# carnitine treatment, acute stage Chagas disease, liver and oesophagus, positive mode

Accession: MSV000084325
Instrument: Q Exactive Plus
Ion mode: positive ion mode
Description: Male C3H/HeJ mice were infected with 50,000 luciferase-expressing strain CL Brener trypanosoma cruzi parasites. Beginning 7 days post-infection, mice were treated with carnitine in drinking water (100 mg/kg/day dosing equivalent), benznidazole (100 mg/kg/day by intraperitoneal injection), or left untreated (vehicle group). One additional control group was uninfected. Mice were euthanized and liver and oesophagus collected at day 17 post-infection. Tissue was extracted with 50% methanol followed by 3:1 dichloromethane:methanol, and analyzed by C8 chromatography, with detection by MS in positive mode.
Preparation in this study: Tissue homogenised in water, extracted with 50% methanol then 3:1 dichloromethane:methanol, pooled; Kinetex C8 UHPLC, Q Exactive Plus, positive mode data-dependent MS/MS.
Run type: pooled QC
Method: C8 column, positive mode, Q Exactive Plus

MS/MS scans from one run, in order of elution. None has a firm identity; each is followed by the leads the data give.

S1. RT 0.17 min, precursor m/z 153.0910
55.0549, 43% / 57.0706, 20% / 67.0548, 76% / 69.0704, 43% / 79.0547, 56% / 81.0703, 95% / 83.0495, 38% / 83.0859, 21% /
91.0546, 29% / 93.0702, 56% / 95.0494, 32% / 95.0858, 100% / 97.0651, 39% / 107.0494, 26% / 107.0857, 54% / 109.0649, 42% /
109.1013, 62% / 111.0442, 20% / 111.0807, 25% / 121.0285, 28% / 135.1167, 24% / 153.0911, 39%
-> Losses from the precursor: CO2 to 109.1013, CH2O2 to 107.0857, C2H6O to 107.0494, C2H4O2 to 93.0702. Low-mass fragments fit 111.0807 C7H11O+, 111.0442 C6H7O2+, 109.1013 C8H13+, 109.0649 C7H9O+, 107.0857 C8H11+, 107.0494 C7H7O+, 97.0651 C6H9O+, 95.0858 C7H11+, 95.0494 C6H7O+, 93.0702 C7H9+, 91.0546 C7H7+, 83.0859 C6H11+, 83.0495 C5H7O+, 81.0703 C6H9+, 79.0547 C6H7+, 69.0704 C5H9+, 67.0548 C5H7+, 57.0706 C4H9+, 55.0549 C4H7+. Commonly read as 91.0546 (benzyl or tropylium), though other structures fit.

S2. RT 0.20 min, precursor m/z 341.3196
55.0548, 50% C4H7+ / 57.0706, 66% C4H9+ / 67.0548, 40% C5H7+ / 69.0705, 83% C5H9+ / 71.0860, 39% C5H11+ / 81.0704, 90% C6H9+ / 83.0860, 50% C6H11+ / 93.0702, 36% C7H9+ /
95.0858, 100% C7H11+ / 97.1013, 45% C7H13+ / 105.0702, 36% C8H9+ / 107.0859, 31% C8H11+ / 109.1014, 42% C8H13+ / 111.1167, 22% C8H15+ / 119.0855, 38% C9H11+ / 121.1014, 29% C9H13+ /
123.1164, 24% C9H15+ / 133.1012, 23% C10H13+ / 149.1321, 24% C11H17+ / 161.1322, 27% C12H17+ / 173.1318, 15% C13H17+ / 341.3180, 24% C25H41+ precursor
-> Tentative composition C25H41+. Confidence 0.81.

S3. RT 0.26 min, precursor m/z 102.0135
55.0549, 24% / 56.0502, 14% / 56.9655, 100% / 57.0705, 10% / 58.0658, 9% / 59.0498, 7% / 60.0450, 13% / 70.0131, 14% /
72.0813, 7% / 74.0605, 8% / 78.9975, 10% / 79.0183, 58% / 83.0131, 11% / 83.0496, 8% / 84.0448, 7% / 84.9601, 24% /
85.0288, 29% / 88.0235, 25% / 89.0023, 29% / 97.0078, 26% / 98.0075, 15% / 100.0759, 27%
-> No confident match or formula.

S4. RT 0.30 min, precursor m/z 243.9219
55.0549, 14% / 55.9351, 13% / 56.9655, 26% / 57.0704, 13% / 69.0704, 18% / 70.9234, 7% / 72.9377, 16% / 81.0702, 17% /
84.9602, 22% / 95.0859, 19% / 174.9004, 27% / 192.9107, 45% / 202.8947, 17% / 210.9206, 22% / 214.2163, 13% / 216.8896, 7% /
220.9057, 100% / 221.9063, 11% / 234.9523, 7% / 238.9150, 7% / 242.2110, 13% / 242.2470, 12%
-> Unassigned.

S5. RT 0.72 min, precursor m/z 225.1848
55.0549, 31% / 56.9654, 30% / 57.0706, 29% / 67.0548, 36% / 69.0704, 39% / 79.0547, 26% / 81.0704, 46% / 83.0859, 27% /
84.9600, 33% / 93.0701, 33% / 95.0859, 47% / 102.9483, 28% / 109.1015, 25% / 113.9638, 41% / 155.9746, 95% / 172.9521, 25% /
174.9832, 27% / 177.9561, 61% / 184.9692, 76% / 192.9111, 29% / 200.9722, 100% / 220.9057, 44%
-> Ion formula C14H25O2+; adduct and structure open. Much of the strong signal is not assigned to this ion.

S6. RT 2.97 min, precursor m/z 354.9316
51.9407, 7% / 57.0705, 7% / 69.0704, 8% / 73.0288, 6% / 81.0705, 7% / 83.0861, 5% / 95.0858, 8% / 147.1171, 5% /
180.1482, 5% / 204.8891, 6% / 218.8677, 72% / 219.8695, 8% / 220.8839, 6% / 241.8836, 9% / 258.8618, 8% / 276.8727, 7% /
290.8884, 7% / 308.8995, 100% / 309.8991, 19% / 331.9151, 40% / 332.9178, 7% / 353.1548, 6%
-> Reads as inorganic or metal-containing ion. Confidence 0.80.

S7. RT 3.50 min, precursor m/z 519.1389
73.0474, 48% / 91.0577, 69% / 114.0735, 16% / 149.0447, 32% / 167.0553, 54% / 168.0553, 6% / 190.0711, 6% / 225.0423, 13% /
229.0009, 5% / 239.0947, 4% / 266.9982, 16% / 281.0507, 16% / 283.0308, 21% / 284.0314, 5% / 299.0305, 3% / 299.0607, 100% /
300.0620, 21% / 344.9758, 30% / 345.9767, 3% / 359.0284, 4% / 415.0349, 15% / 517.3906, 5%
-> Low-mass fragments fit 168.0553 C10H6N3+, 149.0447 C5H9O5+.

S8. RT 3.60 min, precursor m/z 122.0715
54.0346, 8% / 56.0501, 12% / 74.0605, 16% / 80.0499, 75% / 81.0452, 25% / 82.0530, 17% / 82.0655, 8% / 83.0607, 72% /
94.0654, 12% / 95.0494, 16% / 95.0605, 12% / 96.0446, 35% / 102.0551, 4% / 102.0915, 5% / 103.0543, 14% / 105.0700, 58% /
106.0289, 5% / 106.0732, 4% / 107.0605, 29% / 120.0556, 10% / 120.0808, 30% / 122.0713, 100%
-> Tentative composition C6H8N3+.

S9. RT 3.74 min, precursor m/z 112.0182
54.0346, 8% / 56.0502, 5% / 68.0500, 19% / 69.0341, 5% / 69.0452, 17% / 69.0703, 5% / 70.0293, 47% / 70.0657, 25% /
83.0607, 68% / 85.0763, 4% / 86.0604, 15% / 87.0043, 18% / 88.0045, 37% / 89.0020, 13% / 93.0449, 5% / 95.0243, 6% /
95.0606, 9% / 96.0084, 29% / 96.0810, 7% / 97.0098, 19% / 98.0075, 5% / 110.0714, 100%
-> Not annotated.

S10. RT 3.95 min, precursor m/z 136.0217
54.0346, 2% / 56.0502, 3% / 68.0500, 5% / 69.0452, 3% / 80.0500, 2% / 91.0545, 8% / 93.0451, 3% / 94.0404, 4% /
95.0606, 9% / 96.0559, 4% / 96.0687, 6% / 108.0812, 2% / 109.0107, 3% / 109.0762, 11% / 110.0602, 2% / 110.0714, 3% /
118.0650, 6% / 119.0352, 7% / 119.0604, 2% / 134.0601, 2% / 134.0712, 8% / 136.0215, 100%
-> Tentative composition C7H6NS+. This spectrum alone may not be enough to confirm it.

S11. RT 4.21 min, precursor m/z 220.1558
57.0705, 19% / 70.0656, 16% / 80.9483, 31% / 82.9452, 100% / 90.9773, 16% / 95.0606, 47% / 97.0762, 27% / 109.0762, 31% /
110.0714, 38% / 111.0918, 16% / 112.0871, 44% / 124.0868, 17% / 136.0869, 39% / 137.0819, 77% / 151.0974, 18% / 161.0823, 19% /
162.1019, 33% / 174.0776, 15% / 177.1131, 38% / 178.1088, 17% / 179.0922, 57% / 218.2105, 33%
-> Losses from the precursor: C3H6 to 178.1088, C3H9N to 161.0823. Low-mass fragments fit 161.0823 C8H9N4+, 136.0869 C7H10N3+, 124.0868 C6H10N3+, 112.0871 C5H10N3+, 111.0918 C6H11N2+, 110.0714 C5H8N3+, 109.0762 C6H9N2+, 97.0762 C5H9N2+, 95.0606 C5H7N2+, 70.0656 C4H8N+, 57.0705 C4H9+. Commonly read as 110.0714 (histidine immonium), 70.0656 (proline immonium), though other structures fit.

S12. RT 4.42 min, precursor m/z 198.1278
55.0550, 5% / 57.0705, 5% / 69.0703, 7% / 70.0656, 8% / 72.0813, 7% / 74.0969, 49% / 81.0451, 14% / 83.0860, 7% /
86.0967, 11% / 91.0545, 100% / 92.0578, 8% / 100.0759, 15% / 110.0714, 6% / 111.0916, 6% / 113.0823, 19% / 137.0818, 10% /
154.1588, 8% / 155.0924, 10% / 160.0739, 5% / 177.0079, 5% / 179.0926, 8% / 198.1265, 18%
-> Ion formula C14H16N+; adduct and structure open.

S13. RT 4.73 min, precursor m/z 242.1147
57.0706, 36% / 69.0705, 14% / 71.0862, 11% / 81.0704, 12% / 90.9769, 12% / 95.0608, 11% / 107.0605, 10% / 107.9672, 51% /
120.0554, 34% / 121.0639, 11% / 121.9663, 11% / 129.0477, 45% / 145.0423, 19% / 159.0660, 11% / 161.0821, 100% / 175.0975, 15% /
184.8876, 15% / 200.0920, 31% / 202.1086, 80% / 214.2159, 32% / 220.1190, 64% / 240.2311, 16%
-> Ion formula C13H17NNaO2+; adduct and structure open. This ion alone may not settle the call.

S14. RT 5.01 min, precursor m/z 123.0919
51.0605, 2% / 54.0346, 9% C3H4N+ (loss of C4H7N) / 56.0502, 2% / 66.0346, 2% / 68.0500, 4% C4H6N+ (loss of C3H5N) / 80.0499, 12% C5H6N+ (loss of C2H5N) / 81.0452, 47% C4H5N2+ (loss of C3H6) / 82.0530, 44% /
82.0657, 7% C5H8N+ (loss of C2H3N) / 83.0608, 100% C4H7N2+ (loss of C3H4) / 84.0447, 3% / 84.0561, 3% / 94.0656, 2% / 95.0605, 15% C5H7N2+ (loss of C2H4) / 96.0447, 8% / 97.0397, 2% /
97.0763, 10% C5H9N2+ (loss of C2H2) / 105.0704, 4% / 107.0605, 22% C6H7N2+ (loss of CH4) / 121.1609, 2% / 123.0916, 59% C7H11N2+ precursor
-> C7H11N2+; most likely C7H10N2 as [M+H]+. No structure assigned. Confidence 0.75.

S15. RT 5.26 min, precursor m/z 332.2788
55.0549, 4% / 57.0704, 6% C4H9+ / 58.0657, 40% / 69.0704, 7% C5H9+ / 83.0858, 5% C6H11+ / 88.0222, 13% / 91.0545, 100% C7H7+ / 92.0580, 4% /
93.0702, 5% C7H9+ / 95.0859, 19% C7H11+ / 97.0648, 6% C6H9O+ / 107.0857, 8% C8H11+ / 109.1017, 7% C8H13+ / 121.1011, 12% C9H13+ / 129.9877, 7% / 135.1166, 35% C10H15+ /
153.1271, 5% C10H17O+ / 191.1795, 20% / 240.2679, 25% C16H34N+ (loss of C2H4O4) / 292.8634, 4% / 314.0859, 6% / 330.3377, 5%
-> Tentative composition C18H38NO4+. This spectrum alone may not be enough to confirm it. Confidence 0.54.

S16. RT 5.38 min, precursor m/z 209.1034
56.0501, 53% C3H6N+ / 59.0609, 42% C2H7N2+ / 70.0658, 60% C4H8N+ / 73.0653, 46% C4H9O+ / 83.0607, 90% C4H7N2+ / 95.0607, 33% C5H7N2+ / 97.0764, 47% C5H9N2+ / 109.0763, 40% C6H9N2+ /
110.0713, 72% C5H8N3+ (loss of C4H5NO2) / 111.0919, 55% C6H11N2+ (loss of C3H2N2O2) / 112.0871, 46% C5H10N3+ (loss of C4H3NO2) / 122.0710, 63% C6H8N3+ (loss of C3H5NO2) / 123.0918, 43% C7H11N2+ (loss of C2H2N2O2) / 124.0869, 100% C6H10N3+ (loss of C3H3NO2) / 125.0821, 33% C5H9N4+ (loss of C4H4O2) / 136.0869, 42% C7H10N3+ (loss of C2H3NO2) /
148.0871, 39% C8H10N3+ (loss of CH3NO2) / 150.1024, 69% C8H12N3+ (loss of CHNO2) / 163.0978, 81% C8H11N4+ (loss of CH2O2) / 165.1133, 85% C8H13N4+ (loss of CO2) / 166.0968, 37% C8H12N3O+ (loss of HNCO) / 166.1088, 47%
-> Tentative composition C9H13N4O2+. This spectrum alone may not be enough to confirm it. Confidence 0.73.

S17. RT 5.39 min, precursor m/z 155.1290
68.0500, 8% C4H6N+ (loss of C3H9N3) / 69.0452, 15% C3H5N2+ (loss of C4H10N2) / 70.0657, 19% C4H8N+ (loss of C3H7N3) / 71.0608, 8% C3H7N2+ (loss of C4H8N2) / 72.0449, 10% / 72.0812, 14% C4H10N+ (loss of C3H5N3) / 83.0607, 7% C4H7N2+ (loss of C3H8N2) / 85.0764, 8% C4H9N2+ (loss of C3H6N2) /
95.0606, 13% C5H7N2+ (loss of C2H8N2) / 97.0763, 11% C5H9N2+ (loss of C2H6N2) / 98.0477, 11% / 109.0762, 8% C6H9N2+ (loss of CH6N2) / 110.0714, 26% C5H8N3+ (loss of C2H7N) / 111.0918, 20% C6H11N2+ (loss of CH4N2) / 112.0871, 39% C5H10N3+ (loss of C2H5N) / 113.0346, 11% /
113.0710, 7% / 114.1026, 15% C5H12N3+ (loss of C2H3N) / 136.0866, 11% / 153.1129, 18% / 153.1384, 100% / 155.1287, 22% C7H15N4+ precursor
-> Ion formula C7H15N4+; adduct and structure open. Confidence 0.99.

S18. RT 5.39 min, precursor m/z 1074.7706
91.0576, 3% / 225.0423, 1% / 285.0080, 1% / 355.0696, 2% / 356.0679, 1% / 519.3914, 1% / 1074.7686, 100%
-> Reads as siloxane background ion. A better scan would help confirm this. Confidence 0.93.

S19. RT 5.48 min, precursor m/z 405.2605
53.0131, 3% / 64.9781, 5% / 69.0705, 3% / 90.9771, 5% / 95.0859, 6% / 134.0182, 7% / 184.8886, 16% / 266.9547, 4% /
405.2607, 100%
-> Low-mass fragments fit 95.0859 C7H11+, 69.0705 C5H9+, 53.0131 C2HN2+.

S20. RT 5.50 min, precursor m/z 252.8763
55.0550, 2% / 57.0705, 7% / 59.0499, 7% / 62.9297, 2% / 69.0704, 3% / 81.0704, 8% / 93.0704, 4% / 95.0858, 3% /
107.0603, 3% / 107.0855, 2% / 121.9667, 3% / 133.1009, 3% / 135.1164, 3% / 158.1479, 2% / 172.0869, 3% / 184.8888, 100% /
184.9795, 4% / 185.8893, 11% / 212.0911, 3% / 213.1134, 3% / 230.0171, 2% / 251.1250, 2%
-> No annotation.

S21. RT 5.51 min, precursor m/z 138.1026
56.0502, 20% C3H6N+ (loss of C4H6N2) / 57.0454, 9% C2H5N2+ (loss of C5H7N) / 58.0294, 11% / 68.0501, 5% C4H6N+ (loss of C3H6N2) / 69.0452, 7% C3H5N2+ (loss of C4H7N) / 74.0969, 10% / 95.0607, 14% C5H7N2+ (loss of C2H5N) / 96.0560, 11% C4H6N3+ (loss of C3H6) /
97.0763, 19% C5H9N2+ (loss of C2H3N) / 98.0715, 47% C4H8N3+ (loss of C3H4) / 98.0968, 5% C6H12N+ (loss of CN2) / 99.0556, 10% / 109.0762, 16% C6H9N2+ (loss of CH3N) / 110.0718, 5% C5H8N3+ (loss of C2H4) / 116.9720, 13% / 119.0351, 5% /
121.0761, 11% C7H9N2+ (loss of NH3) / 122.0713, 26% C6H8N3+ (loss of CH4) / 136.0617, 73% / 136.0866, 20% / 136.1120, 10% / 138.1023, 100% C7H12N3+ precursor
-> Ion formula C7H12N3+; adduct and structure open. Confidence 0.99.

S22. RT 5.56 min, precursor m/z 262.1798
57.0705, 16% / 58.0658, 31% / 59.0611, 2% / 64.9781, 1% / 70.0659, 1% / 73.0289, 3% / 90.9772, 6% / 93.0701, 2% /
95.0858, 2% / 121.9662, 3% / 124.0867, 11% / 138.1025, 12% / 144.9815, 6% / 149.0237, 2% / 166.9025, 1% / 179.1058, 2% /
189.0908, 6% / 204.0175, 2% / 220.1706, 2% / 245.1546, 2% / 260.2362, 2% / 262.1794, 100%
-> Low-mass fragments fit 95.0858 C7H11+, 93.0701 C7H9+, 73.0289 C3H5O2+, 58.0658 C3H8N+, 57.0705 C4H9+.
